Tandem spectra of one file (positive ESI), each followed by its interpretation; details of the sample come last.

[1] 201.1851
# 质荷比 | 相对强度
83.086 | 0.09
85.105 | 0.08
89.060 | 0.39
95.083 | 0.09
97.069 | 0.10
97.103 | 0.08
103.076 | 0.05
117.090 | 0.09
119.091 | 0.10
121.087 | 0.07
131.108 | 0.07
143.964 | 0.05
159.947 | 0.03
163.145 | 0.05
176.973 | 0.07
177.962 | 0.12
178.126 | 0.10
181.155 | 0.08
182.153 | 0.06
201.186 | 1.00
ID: Tentatively the lipid FA 12:0 (C12H24O2, [M+H]+). Eluted at 5.2 min.

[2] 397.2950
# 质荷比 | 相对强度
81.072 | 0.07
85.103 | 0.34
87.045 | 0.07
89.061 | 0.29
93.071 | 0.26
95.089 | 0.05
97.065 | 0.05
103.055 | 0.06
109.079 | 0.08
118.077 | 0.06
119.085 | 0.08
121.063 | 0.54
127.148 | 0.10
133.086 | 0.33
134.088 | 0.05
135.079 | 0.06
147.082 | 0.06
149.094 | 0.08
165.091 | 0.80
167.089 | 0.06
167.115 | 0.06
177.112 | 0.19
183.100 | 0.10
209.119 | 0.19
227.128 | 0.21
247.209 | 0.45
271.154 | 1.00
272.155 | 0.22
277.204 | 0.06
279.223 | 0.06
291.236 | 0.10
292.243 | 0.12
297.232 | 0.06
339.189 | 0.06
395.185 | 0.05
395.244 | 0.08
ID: Likely formula C23H40O5 ([M+H]+, ion C23H41O5+). A better scan would help confirm this. Confidence 0.75. Eluted at 5.2 min.
Structure candidates for C23H40O5 [M+H]+, most likely first: nonoxynol 4, CCCCCCCCCc1ccc(OCCOCCOCCOCCO)cc1: 28% | CC(C)CCCCCCc1ccc(OCCOCCOCCOCCO)cc1: 4% | 2-[2-[2-[2-(2-nonylphenoxy)ethoxy]ethoxy]ethoxy]ethanol, CCCCCCCCCc1ccccc1OCCOCCOCCOCCO: 3% | none of these: 65%
Peak formulas, by exact mass: 271.154 C14H23O5+ | 227.128 C12H19O4+ | 165.091 C10H13O2+ | 127.148 C9H19+ | 97.065 C6H9O+ | 93.071 C7H9+ | 87.045 C4H7O2+

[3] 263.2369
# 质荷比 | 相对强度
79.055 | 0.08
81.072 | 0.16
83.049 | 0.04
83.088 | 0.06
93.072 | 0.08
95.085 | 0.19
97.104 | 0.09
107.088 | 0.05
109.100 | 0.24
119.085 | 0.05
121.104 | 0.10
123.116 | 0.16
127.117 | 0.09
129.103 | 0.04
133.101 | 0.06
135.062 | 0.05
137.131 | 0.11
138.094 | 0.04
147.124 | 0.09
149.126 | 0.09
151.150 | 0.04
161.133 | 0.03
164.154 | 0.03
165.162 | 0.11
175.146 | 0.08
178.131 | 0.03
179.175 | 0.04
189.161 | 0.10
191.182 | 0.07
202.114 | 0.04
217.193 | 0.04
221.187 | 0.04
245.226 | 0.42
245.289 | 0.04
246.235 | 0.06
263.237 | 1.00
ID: Composition C18H31O+; not identified further. A better scan would help confirm this. Eluted at 4.9 min.

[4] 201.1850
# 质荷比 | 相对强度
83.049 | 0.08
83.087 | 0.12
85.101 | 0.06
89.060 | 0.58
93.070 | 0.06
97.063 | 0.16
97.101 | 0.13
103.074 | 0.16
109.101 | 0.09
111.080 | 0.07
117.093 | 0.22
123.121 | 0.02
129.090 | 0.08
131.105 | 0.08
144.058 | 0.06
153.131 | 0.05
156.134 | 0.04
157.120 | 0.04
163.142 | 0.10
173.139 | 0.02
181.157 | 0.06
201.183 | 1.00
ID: Small ions: 97.101 C7H13+, 89.060 C4H9O2+, 85.101 C6H13+. Commonly read as 89.060 (polyethylene glycol unit), though other structures fit. Eluted at 5.2 min.

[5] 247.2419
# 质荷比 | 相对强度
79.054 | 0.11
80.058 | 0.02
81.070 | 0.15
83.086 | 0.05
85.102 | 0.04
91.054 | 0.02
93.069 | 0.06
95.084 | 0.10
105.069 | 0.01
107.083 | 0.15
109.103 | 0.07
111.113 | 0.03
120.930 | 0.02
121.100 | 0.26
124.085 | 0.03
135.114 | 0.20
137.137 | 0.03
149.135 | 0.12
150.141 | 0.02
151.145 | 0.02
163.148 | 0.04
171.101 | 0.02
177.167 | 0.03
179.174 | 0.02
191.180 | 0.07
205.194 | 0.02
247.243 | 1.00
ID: Composition C18H31+; not identified further. Another ion of the same compound would help confirm this. Eluted at 5.3 min.

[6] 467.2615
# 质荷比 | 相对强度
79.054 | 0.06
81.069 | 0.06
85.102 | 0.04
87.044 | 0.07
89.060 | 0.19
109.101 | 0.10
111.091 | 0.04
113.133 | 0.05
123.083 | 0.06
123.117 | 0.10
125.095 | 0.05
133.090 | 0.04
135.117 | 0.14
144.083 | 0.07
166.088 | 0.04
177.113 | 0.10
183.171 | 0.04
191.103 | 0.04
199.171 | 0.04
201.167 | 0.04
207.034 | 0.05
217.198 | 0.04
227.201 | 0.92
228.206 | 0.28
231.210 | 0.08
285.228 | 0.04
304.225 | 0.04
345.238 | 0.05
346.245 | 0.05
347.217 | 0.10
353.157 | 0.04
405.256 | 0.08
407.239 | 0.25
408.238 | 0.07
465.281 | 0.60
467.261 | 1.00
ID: Likely formula C23H40O8 ([M+Na]+, ion C23H40NaO8+). Confidence 0.87. Eluted at 4.9 min.
Peak formulas, by exact mass: 467.261 precursor | 353.157 C16H26NaO7+ | 227.201 C14H27O2+ | 177.113 C8H17O4+ | 135.117 C10H15+ | 125.095 C8H13O+ | 123.117 C9H15+ | 113.133 C8H17+ | 109.101 C8H13+ | 89.060 C4H9O2+ | 87.044 C4H7O2+ | 81.069 C6H9+ | 79.054 C6H7+

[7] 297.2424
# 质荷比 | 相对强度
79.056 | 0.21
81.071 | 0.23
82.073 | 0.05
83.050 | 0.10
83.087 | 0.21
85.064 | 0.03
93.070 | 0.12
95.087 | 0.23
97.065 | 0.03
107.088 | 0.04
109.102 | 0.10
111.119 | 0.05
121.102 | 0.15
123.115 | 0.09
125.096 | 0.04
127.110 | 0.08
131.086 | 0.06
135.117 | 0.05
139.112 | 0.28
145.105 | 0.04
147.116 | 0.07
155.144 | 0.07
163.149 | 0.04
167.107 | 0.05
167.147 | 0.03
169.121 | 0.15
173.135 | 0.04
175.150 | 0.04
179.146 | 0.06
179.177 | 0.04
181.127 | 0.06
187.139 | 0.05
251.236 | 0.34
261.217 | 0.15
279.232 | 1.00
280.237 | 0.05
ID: Composition C18H33O3+; not identified further. A better scan would help confirm this. Confidence 0.98. Eluted at 5.2 min.
Peak formulas, by exact mass: 279.232 C18H31O2+ (loss of H2O) | 251.236 C17H31O+ (loss of CH2O2) | 167.107 C10H15O2+ | 155.144 C10H19O+ | 139.112 C9H15O+ | 135.117 C10H15+ | 131.086 C10H11+ | 121.102 C9H13+ | 95.087 C7H11+ | 93.070 C7H9+ | 83.087 C6H11+ | 83.050 C5H7O+

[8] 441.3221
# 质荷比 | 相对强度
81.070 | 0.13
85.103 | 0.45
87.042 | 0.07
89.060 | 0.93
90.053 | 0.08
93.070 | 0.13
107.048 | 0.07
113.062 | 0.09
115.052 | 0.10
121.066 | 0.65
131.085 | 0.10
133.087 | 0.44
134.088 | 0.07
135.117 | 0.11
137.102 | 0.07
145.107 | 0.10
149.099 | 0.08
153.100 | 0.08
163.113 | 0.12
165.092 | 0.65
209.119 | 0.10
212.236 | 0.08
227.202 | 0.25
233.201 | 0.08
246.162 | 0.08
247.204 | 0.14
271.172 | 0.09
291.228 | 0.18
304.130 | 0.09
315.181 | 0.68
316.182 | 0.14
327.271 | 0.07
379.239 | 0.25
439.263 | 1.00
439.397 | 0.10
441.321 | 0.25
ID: Likely formula C25H44O6 ([M+H]+, ion C25H45O6+). A better scan would help confirm this. Confidence 0.80. Eluted at 5.2 min.
Structure candidates for C25H44O6 [M+H]+, most likely first: CCCCCCC(C)(C)c1ccc(OCCOCCOCCOCCOCCO)cc1: 17% | CCCCCCCCCc1ccc(OCCOCCOCCOCCOCCO)cc1: 16% | none of these: 67%
Peak formulas, by exact mass: 441.321 precursor | 315.181 C16H27O6+ | 165.092 C10H13O2+ | 163.113 C11H15O+ | 135.117 C10H15+ | 131.085 C10H11+ | 121.066 C8H9O+ | 93.070 C7H9+ | 81.070 C6H9+

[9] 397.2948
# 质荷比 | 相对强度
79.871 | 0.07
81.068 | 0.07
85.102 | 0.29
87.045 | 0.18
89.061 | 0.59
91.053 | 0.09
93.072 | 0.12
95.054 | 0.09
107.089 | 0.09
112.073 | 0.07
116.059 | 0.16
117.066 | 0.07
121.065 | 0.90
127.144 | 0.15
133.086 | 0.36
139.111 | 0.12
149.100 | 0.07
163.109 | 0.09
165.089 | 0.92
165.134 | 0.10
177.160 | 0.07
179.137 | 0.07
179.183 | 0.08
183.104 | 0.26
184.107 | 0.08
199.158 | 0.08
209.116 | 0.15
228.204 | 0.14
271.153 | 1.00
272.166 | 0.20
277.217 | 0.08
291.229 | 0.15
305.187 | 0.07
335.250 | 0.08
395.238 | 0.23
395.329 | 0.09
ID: Best ion formula, uncertain: C23H41O5+. A better scan would help confirm this. Eluted at 5.2 min.

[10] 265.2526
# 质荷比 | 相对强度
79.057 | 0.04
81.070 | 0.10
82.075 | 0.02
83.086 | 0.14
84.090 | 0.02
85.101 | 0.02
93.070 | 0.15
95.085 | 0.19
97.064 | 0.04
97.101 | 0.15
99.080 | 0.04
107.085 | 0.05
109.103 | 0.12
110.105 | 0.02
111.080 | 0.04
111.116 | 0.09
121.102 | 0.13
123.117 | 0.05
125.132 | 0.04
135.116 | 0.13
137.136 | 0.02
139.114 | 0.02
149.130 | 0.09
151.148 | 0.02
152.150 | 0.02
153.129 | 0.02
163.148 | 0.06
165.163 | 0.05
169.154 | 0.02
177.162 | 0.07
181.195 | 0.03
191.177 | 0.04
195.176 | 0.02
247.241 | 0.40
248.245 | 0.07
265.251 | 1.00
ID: Small ions: 165.163 C12H21+, 163.148 C12H19+, 151.148 C11H19+, 125.132 C9H17+, 123.117 C9H15+, 121.102 C9H13+, 97.101 C7H13+, 95.085 C7H11+, 93.070 C7H9+, 85.101 C6H13+, 83.086 C6H11+, 81.070 C6H9+. Eluted at 5.3 min.

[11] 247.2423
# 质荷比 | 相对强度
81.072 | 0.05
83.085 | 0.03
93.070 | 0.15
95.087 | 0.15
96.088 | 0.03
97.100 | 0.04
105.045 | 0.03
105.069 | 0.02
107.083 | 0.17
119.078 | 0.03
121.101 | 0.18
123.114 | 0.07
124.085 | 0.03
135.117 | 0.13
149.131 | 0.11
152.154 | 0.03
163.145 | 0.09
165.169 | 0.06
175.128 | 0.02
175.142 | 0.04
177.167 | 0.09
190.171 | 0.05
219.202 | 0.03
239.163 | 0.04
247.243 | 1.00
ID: Composition C18H31+; not identified further. A better scan would help confirm this. Eluted at 5.3 min.

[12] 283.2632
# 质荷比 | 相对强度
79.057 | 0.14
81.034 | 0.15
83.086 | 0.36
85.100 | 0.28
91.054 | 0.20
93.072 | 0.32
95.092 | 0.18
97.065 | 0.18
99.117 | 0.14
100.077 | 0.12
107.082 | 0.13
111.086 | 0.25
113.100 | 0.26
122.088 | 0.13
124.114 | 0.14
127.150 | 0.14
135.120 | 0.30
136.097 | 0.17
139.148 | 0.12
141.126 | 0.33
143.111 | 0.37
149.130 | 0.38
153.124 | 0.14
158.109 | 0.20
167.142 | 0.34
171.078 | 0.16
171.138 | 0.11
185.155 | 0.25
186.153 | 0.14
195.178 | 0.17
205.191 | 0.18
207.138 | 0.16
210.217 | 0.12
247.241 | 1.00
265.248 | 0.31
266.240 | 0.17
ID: Composition C18H35O2+; not identified further. Some main peaks are unassigned, so the spectrum may be mixed. Eluted at 5.2 min.

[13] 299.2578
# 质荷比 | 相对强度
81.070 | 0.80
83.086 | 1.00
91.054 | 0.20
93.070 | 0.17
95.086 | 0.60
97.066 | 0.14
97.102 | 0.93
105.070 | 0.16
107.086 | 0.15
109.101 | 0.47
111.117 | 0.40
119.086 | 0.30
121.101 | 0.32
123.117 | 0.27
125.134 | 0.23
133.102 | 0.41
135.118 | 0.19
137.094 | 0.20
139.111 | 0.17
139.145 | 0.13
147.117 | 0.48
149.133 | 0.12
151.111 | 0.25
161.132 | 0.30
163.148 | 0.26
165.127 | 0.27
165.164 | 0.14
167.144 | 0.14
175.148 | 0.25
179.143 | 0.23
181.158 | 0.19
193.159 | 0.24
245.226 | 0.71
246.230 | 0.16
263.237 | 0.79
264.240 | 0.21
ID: Likely formula C18H34O3 ([M+H]+, ion C18H35O3+). Confidence 0.79. Eluted at 4.9 min.
Structure candidates for C18H34O3 [M+H]+, most likely first: FA 18:1+1O, CCCCCCCCC1OC1CCCCCCCC(=O)O: 30% | 10-Oxooctadecanoic acid, CCCCCCCCC(=O)CCCCCCCCC(=O)O: 5% | 12-Oxooctadecanoic acid, CCCCCCC(=O)CCCCCCCCCCC(=O)O: 4% | none of these: 61%
Peak formulas, by exact mass: 263.237 C18H31O+ (loss of 2 H2O) | 245.226 C18H29+ (loss of 3 H2O) | 181.158 C12H21O+ | 167.144 C11H19O+ | 165.164 C12H21+ | 163.148 C12H19+ | 161.132 C12H17+ | 149.133 C11H17+ | 147.117 C11H15+ | 139.111 C9H15O+ | 135.118 C10H15+ | 133.102 C10H13+ | 123.117 C9H15+ | 121.101 C9H13+ | 119.086 C9H11+ | 111.117 C8H15+ | 109.101 C8H13+ | 107.086 C8H11+ | 105.070 C8H9+ | 97.102 C7H13+ | 95.086 C7H11+ | 93.070 C7H9+ | 91.054 C7H7+ | 83.086 C6H11+ | 81.070 C6H9+

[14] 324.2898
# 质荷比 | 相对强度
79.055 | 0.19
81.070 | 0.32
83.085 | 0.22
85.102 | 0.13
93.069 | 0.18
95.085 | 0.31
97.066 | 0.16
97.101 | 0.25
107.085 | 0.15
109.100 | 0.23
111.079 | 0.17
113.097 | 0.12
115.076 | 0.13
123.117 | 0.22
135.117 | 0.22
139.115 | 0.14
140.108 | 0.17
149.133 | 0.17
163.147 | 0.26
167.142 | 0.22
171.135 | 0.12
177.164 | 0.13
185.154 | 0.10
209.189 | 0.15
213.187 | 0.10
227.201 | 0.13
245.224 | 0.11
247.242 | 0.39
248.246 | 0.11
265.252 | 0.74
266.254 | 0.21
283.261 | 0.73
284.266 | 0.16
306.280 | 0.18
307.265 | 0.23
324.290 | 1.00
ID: Best ion formula, uncertain: C20H38NO2+. Confidence 0.64. Eluted at 5.3 min.
Peak formulas, by exact mass: 324.290 precursor | 306.280 C20H36NO+ (loss of H2O) | 265.252 C18H33O+ (loss of C2H5NO) | 247.242 C18H31+ (loss of C2H7NO2) | 227.201 C14H27O2+ (loss of C6H11N) | 185.154 C11H21O2+ | 177.164 C13H21+ | 163.147 C12H19+ | 149.133 C11H17+ | 140.108 C8H14NO+ | 135.117 C10H15+ | 123.117 C9H15+ | 115.076 C6H11O2+ | 113.097 C7H13O+ | 109.100 C8H13+ | 107.085 C8H11+ | 97.101 C7H13+ | 97.066 C6H9O+ | 95.085 C7H11+ | 85.102 C6H13+ | 83.085 C6H11+ | 81.070 C6H9+ | 79.055 C6H7+

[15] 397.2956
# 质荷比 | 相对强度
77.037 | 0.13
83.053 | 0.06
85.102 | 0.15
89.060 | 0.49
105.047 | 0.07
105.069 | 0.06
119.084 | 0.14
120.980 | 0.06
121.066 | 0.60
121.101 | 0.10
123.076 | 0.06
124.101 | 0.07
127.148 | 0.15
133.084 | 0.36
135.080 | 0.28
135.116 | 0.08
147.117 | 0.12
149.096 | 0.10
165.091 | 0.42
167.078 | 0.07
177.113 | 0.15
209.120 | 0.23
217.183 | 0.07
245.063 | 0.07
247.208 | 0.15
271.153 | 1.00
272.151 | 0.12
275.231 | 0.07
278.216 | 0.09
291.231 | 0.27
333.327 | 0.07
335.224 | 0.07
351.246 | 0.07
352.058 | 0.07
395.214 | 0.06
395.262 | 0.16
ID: Likely formula C23H40O5 ([M+H]+, ion C23H41O5+). Confidence 0.81. Eluted at 5.2 min.
Structure candidates for C23H40O5 [M+H]+, most likely first: nonoxynol 4, CCCCCCCCCc1ccc(OCCOCCOCCOCCO)cc1: 38% | CC(C)CCCCCCc1ccc(OCCOCCOCCOCCO)cc1: 6% | 2-[2-[2-[2-(2-nonylphenoxy)ethoxy]ethoxy]ethoxy]ethanol, CCCCCCCCCc1ccccc1OCCOCCOCCOCCO: 4% | none of these: 52%
Peak formulas, by exact mass: 291.231 C19H31O2+ | 271.153 C14H23O5+ | 165.091 C10H13O2+ | 149.096 C10H13O+ | 147.117 C11H15+ | 135.116 C10H15+ | 135.080 C9H11O+ | 127.148 C9H19+ | 121.101 C9H13+ | 105.069 C8H9+ | 85.102 C6H13+

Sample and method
Organism or sample type: Homo sapiens
Acquired on: maXis
Study design: Stool or swab samples from American Gut Project participants were compared by dietary plant diversity: people eating more than 30 types of plants per week versus fewer than 10. Untargeted LC-MS data were processed with MZmine for feature-based molecular networking.
Method: maXis QTOF LC-MS
Dataset: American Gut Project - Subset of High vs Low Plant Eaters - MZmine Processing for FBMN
